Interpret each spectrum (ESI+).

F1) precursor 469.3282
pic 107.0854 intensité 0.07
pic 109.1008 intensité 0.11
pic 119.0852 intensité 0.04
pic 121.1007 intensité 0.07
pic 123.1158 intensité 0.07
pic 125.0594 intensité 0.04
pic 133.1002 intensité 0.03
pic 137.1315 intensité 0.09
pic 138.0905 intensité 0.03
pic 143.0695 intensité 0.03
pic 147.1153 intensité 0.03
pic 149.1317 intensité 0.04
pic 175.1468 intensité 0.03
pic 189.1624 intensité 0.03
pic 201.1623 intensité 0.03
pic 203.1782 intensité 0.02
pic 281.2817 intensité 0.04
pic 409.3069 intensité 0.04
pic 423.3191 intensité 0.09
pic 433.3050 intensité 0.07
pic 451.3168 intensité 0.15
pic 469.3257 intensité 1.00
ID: Low-mass fragments fit 125.0594 C7H9O2+, 119.0852 C9H11+, 109.1008 C8H13+, 107.0854 C8H11+. Retention 7.1 min.

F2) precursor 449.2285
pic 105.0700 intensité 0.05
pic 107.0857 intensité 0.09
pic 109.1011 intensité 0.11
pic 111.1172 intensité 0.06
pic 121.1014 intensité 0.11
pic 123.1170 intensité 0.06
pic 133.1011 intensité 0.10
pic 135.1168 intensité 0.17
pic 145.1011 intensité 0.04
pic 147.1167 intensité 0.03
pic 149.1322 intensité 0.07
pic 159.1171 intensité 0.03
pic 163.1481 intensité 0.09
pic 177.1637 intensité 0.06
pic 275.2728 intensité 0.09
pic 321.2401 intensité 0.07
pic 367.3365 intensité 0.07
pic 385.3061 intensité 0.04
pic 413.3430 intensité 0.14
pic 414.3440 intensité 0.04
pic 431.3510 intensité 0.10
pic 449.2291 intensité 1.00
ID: Low-mass fragments fit 163.1481 C12H19+, 159.1171 C12H15+, 149.1322 C11H17+, 147.1167 C11H15+, 145.1011 C11H13+, 135.1168 C10H15+, 133.1011 C10H13+, 123.1170 C9H15+, 111.1172 C8H15+, 109.1011 C8H13+, 107.0857 C8H11+, 105.0700 C8H9+. Retention 7.1 min.

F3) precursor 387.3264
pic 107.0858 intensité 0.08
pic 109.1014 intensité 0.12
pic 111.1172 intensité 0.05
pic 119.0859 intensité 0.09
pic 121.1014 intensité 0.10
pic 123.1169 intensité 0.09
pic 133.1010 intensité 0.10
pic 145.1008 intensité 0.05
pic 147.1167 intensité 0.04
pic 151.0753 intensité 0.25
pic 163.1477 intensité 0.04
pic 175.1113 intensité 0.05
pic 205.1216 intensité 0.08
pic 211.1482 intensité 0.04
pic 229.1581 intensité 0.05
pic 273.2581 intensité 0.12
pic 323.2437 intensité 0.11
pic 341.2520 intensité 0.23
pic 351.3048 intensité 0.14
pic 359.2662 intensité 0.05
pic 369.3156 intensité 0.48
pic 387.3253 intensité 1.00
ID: Low-mass fragments fit 163.1477 C12H19+, 147.1167 C11H15+, 145.1008 C11H13+, 133.1010 C10H13+, 123.1169 C9H15+, 119.0859 C9H11+, 111.1172 C8H15+, 109.1014 C8H13+, 107.0858 C8H11+. Retention 7.0 min.

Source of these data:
Listed for the study as a whole: Homo sapiens, Felis catus
Acquired on: qExactive
Preparation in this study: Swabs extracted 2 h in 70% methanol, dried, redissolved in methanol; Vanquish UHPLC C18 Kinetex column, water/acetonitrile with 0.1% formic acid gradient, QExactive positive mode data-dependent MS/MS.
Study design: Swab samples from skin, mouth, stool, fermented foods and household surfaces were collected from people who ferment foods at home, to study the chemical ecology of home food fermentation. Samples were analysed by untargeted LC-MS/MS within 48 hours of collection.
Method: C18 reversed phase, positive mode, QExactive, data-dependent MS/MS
Extract: 70% methanol swab extract
Project: Fermentation Festival Samples GNPS
